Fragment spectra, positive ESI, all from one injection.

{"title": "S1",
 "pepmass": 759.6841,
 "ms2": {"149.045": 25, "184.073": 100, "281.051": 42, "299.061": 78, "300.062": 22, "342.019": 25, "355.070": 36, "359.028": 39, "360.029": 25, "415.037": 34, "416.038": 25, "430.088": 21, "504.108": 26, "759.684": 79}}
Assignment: No confident formula. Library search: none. Eluted at 11.9 min. Energy setting: 21.

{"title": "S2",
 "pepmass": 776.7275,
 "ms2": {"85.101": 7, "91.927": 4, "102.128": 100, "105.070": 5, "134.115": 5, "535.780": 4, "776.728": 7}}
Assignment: No confident formula. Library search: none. Eluted at 11.9 min. Energy setting: 21.

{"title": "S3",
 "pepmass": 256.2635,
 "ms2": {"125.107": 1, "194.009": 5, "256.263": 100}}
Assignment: Composition C16H34NO+; not identified further. Possibly formed in the source. Eluted at 11.9 min. Energy setting: 21.

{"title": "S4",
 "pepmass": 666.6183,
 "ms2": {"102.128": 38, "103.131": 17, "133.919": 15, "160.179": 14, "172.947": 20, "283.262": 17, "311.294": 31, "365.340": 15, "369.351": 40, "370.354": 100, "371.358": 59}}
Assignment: Ion formula probably C45H80NO2+. Eluted at 12.0 min. Energy setting: 21.

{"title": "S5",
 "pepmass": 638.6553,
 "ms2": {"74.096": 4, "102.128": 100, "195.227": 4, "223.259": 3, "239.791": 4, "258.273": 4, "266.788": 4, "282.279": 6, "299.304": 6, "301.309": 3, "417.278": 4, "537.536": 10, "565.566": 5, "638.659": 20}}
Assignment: Tentative formulas, best first: C40H84N3O2+ 0.24. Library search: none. Eluted at 12.0 min. Energy setting: 21.

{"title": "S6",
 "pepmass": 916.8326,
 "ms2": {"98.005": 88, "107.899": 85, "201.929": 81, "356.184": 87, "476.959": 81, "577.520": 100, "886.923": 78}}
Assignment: Ion formula probably C58H110NO6+. Eluted at 12.0 min. Energy setting: 21.

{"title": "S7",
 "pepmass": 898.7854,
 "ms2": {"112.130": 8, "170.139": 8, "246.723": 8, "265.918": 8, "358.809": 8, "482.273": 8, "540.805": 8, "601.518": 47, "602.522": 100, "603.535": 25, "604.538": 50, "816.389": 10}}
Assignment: Assigned ions: 603.535 C39H71O4+, 601.518 C39H69O4+. Composition C57H104NO6+; not identified further. Eluted at 12.0 min. Energy setting: 21.

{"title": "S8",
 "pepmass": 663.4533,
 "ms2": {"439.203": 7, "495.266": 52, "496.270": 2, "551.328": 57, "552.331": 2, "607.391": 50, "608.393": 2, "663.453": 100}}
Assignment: Neutral losses: C4H8 to 607.391. Likely Tris(2,4-di-tert-butylphenyl)phosphate, CC(C)(C)c1ccc(OP(=O)(Oc2ccc(C(C)(C)C)cc2C(C)(C)C)Oc2ccc(C(C)(C)C)cc2C(C)(C)C)c(C(C)(C)C)c1 (C42H63O4P, [M+H]+). Likely class: Organic phosphoric acids and derivatives. Confidence 0.81. Eluted at 12.0 min. Energy setting: 21.
Candidates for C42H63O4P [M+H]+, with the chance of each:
- Tris(2,4-di-tert-butylphenyl)phosphate, CC(C)(C)c1ccc(OP(=O)(Oc2ccc(C(C)(C)C)cc2C(C)(C)C)Oc2ccc(C(C)(C)C)cc2C(C)(C)C)c(C(C)(C)C)c1 0.81
- something else 0.19

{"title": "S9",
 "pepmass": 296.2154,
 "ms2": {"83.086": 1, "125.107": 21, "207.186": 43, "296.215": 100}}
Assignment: Tentative formulas, best first: C16H30N3S+ 0.84. Top candidate: [M+H]+ of C16H29N3S. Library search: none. Eluted at 12.0 min. Energy setting: 21.

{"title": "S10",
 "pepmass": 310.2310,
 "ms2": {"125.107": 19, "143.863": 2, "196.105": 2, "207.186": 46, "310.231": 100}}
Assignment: Fragments: 207.186 C13H23N2+, 125.107 C7H13N2+. Ion formula probably C17H32N3S+. Confidence 0.71. Eluted at 12.0 min. Energy setting: 21.
Candidates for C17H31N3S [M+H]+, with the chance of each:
- N,N'-dicyclohexylthiomorpholine-4-carboximidamide, C1CCC(N=C(NC2CCCCC2)N2CCSCC2)CC1 0.14
- something else 0.86

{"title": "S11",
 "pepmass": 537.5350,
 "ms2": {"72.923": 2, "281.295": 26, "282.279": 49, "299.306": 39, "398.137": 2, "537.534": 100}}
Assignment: [M+H]+ of C34H68N2O2; a weak lead is N-[2-(hexadecanoylamino)ethyl]hexadecanamide, CCCCCCCCCCCCCCCC(=O)NCCNC(=O)CCCCCCCCCCCCCCC or something close to it. Likely class: Fatty Acyls. Confidence 0.51. Eluted at 12.0 min. Energy setting: 21.
Candidates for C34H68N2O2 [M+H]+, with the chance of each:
- N-[2-(hexadecanoylamino)ethyl]hexadecanamide, CCCCCCCCCCCCCCCC(=O)NCCNC(=O)CCCCCCCCCCCCCCC 0.40
- something else 0.60

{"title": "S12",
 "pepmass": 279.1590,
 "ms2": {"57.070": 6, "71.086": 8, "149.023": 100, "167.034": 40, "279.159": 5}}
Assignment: Main product ions: 167.034 C8H7O4+, 149.023 C8H5O3+, 71.086 C5H11+, 57.070 C4H9+. Tentatively MEHP, CCCCC(CC)COC(=O)c1ccccc1C(=O)O (C16H22O4, [M+H]+). Likely class: Benzene and substituted derivatives. Confidence 0.67. Eluted at 12.1 min. Energy setting: 21.
Candidates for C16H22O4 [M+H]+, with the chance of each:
- MEHP, CCCCC(CC)COC(=O)c1ccccc1C(=O)O 0.67
- Octyl hydrogen phthalate, CCCCCCCCOC(=O)c1ccccc1C(=O)O 0.04
- something else 0.29

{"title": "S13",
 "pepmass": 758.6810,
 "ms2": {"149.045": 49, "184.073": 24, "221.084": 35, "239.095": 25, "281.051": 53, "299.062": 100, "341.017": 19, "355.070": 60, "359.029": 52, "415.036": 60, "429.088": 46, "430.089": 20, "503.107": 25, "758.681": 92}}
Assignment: No confident formula. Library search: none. Eluted at 12.1 min. Energy setting: 21.

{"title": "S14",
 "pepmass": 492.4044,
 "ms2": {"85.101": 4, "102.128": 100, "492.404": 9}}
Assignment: Tentatively CCCCCCNC(=O)CCC(C)C1CCC2C3C(O)CC4CC(O)CCC4(C)C3CC(O)C12C (C30H53NO4, [M+H]+). Confidence 0.51. Eluted at 12.1 min. Energy setting: 21.
Candidates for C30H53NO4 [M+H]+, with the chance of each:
- CCCCCCNC(=O)CCC(C)C1CCC2C3C(O)CC4CC(O)CCC4(C)C3CC(O)C12C 0.51
- CCCCCCNC(=O)CCC(C)C1CCC2C3C(O)C(O)C4CC(O)CCC4(C)C3CCC12C (in silico) 0.04
- something else 0.45

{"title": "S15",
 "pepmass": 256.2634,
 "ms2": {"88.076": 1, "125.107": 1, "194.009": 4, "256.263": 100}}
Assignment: Composition C16H34NO+; not identified further. Possibly formed in the source. Eluted at 12.1 min. Energy setting: 21.

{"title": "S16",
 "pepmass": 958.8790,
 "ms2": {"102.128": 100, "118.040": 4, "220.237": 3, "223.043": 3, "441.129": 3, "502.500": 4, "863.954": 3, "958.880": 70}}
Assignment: Ion formula probably C61H116NO6+. A better scan would help confirm this. Confidence 0.72. Eluted at 12.1 min. Energy setting: 21.

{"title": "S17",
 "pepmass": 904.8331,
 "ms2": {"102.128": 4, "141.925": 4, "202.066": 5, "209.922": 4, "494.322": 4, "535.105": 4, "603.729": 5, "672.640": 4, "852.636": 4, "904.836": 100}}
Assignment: Ion formula probably C57H110NO6+. Eluted at 12.1 min. Energy setting: 21.

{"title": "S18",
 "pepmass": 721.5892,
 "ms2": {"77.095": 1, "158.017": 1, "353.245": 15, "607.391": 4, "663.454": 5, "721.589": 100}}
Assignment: A weak lead: CE 22:5, C49H78O2, [M+Na]+. This ion alone may not settle the call. Confidence 0.64. Eluted at 12.1 min. Energy setting: 21.

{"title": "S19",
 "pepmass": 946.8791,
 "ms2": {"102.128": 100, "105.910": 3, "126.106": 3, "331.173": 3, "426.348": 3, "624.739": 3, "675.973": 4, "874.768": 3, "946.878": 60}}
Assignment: Ion formula probably C60H116NO6+. A better scan would help confirm this. Confidence 0.74. Eluted at 12.1 min. Energy setting: 21.

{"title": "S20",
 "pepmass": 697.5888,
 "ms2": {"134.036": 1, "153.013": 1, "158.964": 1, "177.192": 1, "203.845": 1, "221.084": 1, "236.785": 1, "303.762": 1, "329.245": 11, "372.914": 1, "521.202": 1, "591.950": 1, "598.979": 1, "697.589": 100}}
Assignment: Probably CE 20:3, C47H78O2, as [M+Na]+. This ion alone may not settle the call. Confidence 0.85. Eluted at 12.1 min. Energy setting: 21.

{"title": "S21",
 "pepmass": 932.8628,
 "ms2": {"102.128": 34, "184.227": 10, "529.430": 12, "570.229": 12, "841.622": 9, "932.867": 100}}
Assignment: Ion formula probably C59H114NO6+. A better scan would help confirm this. Eluted at 12.1 min. Energy setting: 21.

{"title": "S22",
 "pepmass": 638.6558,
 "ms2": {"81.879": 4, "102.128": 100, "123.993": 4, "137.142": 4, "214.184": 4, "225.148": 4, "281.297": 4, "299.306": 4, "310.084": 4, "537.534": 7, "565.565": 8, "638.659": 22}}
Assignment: Tentative formulas, best first: C40H84N3O2+ 0.44. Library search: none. Eluted at 12.1 min. Energy setting: 21.

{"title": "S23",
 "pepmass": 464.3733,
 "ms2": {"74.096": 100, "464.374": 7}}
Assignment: Ion formula probably C28H50NO4+. Confidence 0.75. Eluted at 12.2 min. Energy setting: 21.

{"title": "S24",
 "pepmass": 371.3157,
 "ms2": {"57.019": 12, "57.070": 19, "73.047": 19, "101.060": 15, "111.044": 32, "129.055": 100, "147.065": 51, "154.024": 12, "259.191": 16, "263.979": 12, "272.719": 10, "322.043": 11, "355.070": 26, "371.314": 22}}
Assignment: Likely Di(2-ethylhexyl) adipate, CCCCC(CC)COC(=O)CCCCC(=O)OCC(CC)CCCC (C22H42O4, [M+H]+). Likely class: Fatty Acyls. Confidence 0.88. Eluted at 12.2 min. Energy setting: 21.
Candidates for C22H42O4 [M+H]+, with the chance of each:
- Di(2-ethylhexyl) adipate, CCCCC(CC)COC(=O)CCCCC(=O)OCC(CC)CCCC 0.88
- Dioctyl adipate, CCCCCCCCOC(=O)CCCCC(=O)OCCCCCCCC 0.03
- something else 0.09

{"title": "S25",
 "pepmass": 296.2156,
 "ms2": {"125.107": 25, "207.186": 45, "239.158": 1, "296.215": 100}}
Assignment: Tentative formulas, best first: C16H30N3S+ 0.84. Top candidate: [M+H]+ of C16H29N3S. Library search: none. Eluted at 12.2 min. Energy setting: 21.

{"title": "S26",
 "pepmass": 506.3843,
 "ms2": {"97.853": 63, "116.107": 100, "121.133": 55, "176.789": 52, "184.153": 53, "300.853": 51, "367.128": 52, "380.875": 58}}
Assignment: Ion formula probably C30H52NO5+. Some main peaks are unassigned, so the spectrum may be mixed. Eluted at 12.2 min. Energy setting: 21.

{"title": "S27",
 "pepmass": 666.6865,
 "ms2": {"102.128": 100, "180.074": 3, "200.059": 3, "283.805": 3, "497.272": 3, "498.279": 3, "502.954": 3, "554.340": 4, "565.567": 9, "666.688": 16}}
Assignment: Tentative formulas, best first: C42H88N3O2+ 0.28. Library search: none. Eluted at 12.2 min. Energy setting: 21.

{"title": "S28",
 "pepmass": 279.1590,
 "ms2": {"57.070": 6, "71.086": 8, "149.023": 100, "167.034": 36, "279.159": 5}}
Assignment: Main product ions: 167.034 C8H7O4+, 149.023 C8H5O3+, 71.086 C5H11+. Tentatively MEHP, CCCCC(CC)COC(=O)c1ccccc1C(=O)O (C16H22O4, [M+H]+). Likely class: Benzene and substituted derivatives. Confidence 0.67. Eluted at 12.2 min. Energy setting: 21.
Candidates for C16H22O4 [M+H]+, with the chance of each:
- MEHP, CCCCC(CC)COC(=O)c1ccccc1C(=O)O 0.67
- Octyl hydrogen phthalate, CCCCCCCCOC(=O)c1ccccc1C(=O)O 0.04
- something else 0.29

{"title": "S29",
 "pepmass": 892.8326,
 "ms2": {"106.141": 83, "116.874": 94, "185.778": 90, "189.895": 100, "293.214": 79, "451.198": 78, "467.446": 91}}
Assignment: Ion formula probably C56H110NO6+. A better scan would help confirm this. Some main peaks are unassigned, so the spectrum may be mixed. Eluted at 12.2 min. Energy setting: 21.

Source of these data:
Sample origin: Homo sapiens; human cytomegalovirus
Mass spectrometer: Thermo Orbitrap Exploris 240
Sample: material: cultured primary fibroblast cells; strain: primary human foreskin fibroblasts (HFF); treatment: HCMV infection with vehicle (water); time: 72 hours post infection; method: positive mode, reversed phase C18; dna synthesis inhibtor: H20 Time
Data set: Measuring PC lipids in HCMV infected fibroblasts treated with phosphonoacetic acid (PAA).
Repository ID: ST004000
